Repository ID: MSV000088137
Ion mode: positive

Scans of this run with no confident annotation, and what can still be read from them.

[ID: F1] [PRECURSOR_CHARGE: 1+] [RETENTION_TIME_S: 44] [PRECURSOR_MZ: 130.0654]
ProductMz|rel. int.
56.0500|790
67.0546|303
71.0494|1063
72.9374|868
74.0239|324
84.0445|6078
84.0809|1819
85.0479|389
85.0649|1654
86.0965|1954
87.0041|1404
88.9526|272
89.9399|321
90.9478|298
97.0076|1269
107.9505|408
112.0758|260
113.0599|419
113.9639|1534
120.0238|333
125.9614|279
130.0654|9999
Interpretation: Tentative composition C9H8N+. May be an in-source fragment. Some main peaks are unassigned, so the spectrum may be mixed.

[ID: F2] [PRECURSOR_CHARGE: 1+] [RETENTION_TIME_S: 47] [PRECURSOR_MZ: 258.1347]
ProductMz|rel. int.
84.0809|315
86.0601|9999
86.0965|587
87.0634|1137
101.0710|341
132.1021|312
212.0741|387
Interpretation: By mass alone: 86.0965 C5H12N+, 86.0601 C4H8NO+. No formula scored well. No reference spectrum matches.

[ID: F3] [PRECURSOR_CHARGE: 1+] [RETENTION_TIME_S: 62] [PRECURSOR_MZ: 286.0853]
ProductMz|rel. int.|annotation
70.0654|562|C4H8N+
72.0810|871|C4H10N+
81.0338|424|C5H5O+
84.0809|422|C5H10N+
85.0398|1282|C3H5N2O+
86.0966|816|C5H12N+ (loss of C6H4N2O4S)
88.0217|796|C3H6NS+ (loss of C8H10N2O4)
95.0493|366|
101.0711|3325|C4H9N2O+ (loss of C7H7NO3S)
115.0504|9999|C4H7N2O2+ (loss of C7H9NO2S)
116.0539|505|
116.0709|1561|C5H10NO2+ (loss of C6H6N2O2S)
125.0236|9770|C6H5O3+ (loss of C5H11N3OS)
126.0270|633|
127.0214|995|C6H7OS+ (loss of C5H9N3O3)
143.1181|610|
159.0224|1504|C5H7N2O2S+ (loss of C6H9NO2)
173.0924|513|C7H13N2O3+ (loss of C4H3NOS)
185.0270|737|C8H9O3S+ (loss of C3H7N3O)
202.0539|947|C8H12NO3S+ (loss of C3H4N2O)
241.0642|1653|C10H13N2O3S+ (loss of CH3NO)
286.0855|2019|precursor
Interpretation: Tentative composition C11H16N3O4S+. Confidence 0.63.

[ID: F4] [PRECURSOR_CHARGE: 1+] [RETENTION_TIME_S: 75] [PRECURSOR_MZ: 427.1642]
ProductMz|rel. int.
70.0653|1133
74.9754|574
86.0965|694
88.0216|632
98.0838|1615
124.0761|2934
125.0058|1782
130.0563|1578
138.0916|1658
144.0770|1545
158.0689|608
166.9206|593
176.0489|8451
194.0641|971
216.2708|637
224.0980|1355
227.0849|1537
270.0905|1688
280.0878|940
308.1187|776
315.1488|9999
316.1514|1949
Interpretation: By mass alone: 144.0770 C5H10N3O2+, 138.0916 C8H12NO+, 124.0761 C7H10NO+, 86.0965 C5H12N+, 70.0653 C4H8N+. Ranked ion formulas (unconfirmed): C18H27N4O6S+ (score 0.13, explains 97%). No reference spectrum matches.

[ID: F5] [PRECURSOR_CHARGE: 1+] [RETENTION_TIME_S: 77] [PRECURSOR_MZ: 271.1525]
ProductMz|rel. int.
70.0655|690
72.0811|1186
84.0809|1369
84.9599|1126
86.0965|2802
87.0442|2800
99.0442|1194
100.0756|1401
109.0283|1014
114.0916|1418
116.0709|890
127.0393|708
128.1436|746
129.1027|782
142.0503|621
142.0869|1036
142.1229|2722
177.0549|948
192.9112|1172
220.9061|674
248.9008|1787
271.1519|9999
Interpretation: By mass alone: 142.1229 C8H16NO+, 129.1027 C6H13N2O+, 128.1436 C8H18N+, 127.0393 C6H7O3+, 114.0916 C6H12NO+, 109.0283 C6H5O2+, 100.0756 C5H10NO+, 99.0442 C5H7O2+, 87.0442 C4H7O2+, 86.0965 C5H12N+, 84.0809 C5H10N+, 72.0811 C4H10N+, 70.0655 C4H8N+. Often a marker: 86.0965 (leucine or isoleucine immonium), 84.0809 (lysine or pipecolate immonium), 70.0655 (proline immonium); isomers are possible. No formula scored well. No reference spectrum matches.

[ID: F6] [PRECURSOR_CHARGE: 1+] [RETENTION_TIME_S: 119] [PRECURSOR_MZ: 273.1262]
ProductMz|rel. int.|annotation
74.0968|353|
102.0551|9999|C4H8NO2+ (loss of C8H13NOS)
103.0585|500|
125.0236|1227|C6H5O3+ (loss of C6H16N2S)
139.0394|681|C7H7O3+ (loss of C5H14N2S)
228.0690|1798|C10H14NO3S+ (loss of C2H7N)
Interpretation: Ion C12H21N2O3S+, likely [M+H]+ of C12H20N2O3S; structure open. Confidence 0.76.
Chance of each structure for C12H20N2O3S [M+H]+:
- CN(C)Cc1ccc(CSCCNC(=O)CO)o1, p=0.45
- other, p=0.55

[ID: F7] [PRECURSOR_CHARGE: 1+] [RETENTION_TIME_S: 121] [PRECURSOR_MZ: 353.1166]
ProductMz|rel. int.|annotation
70.0654|714|C4H8N+
72.0812|403|C4H10N+
81.0337|340|
84.0810|543|C5H10N+
86.0967|570|C5H12N+
94.0416|540|
95.0492|691|C6H7O+
110.0966|6762|C7H12N+
111.1000|351|
120.0811|454|C8H10N+
129.1028|363|
138.0917|9999|C8H12NO+
139.0949|1040|
Interpretation: Ion C16H21N2O5S+, likely [M+H]+ of C16H20N2O5S; structure open. Confidence 0.80.
Chance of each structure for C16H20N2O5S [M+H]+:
- CC(=O)OCC1=C(C(=O)O)N2C(=O)C(N=C3CCCCC3)C2SC1, p=0.21
- other, p=0.79

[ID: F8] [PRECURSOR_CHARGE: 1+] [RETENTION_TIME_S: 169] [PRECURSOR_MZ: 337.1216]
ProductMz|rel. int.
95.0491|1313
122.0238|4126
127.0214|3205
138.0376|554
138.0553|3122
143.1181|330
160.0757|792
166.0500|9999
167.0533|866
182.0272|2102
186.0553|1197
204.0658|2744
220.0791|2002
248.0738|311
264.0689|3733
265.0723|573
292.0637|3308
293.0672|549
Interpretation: Precursor loses C2H7N to 292.0637. Ranked ion formulas (unconfirmed): C16H21N2O4S+ (score 0.67, explains 94%). If right, neutral C16H20N2O4S, [M+H]+. Under C16H21N2O4S+: peaks explained: 292.0637 C14H14NO4S+, 264.0689 C13H14NO3S+, 220.0791 C12H14NOS+, 204.0658 C11H10NO3+, 186.0553 C11H8NO2+, 182.0272 C8H8NO2S+, 166.0500 C8H8NO3+, 160.0757 C10H10NO+, 138.0553 C7H8NO2+, 138.0376 C7H8NS+, 127.0214 C6H7OS+, 122.0238 C6H4NO2+, 95.0491 C6H7O+. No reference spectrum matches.

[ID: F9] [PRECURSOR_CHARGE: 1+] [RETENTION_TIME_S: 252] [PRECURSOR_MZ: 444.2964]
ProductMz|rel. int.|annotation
55.0548|542|C4H7+
59.0496|2944|C3H7O+
71.0495|765|C4H7O+
81.0700|1272|C6H9+
91.8888|544|
93.0700|781|C7H9+
95.0492|668|C6H7O+
95.0855|840|C7H11+
99.0441|926|C5H7O2+
99.0804|851|C6H11O+
105.0337|1384|C7H5O+
109.0649|742|C7H9O+
109.1014|597|C8H13+
113.0599|542|C6H9O2+
119.0858|718|C9H11+
123.0807|922|C8H11O+
149.0599|9999|C9H9O2+
150.0636|1160|
159.0654|2074|C7H11O4+
163.0755|2228|C10H11O2+
163.1117|750|C11H15O+
193.0865|1143|C11H13O3+
Interpretation: Tentative composition C23H42NO7+. A better scan would help confirm this. Confidence 0.69.
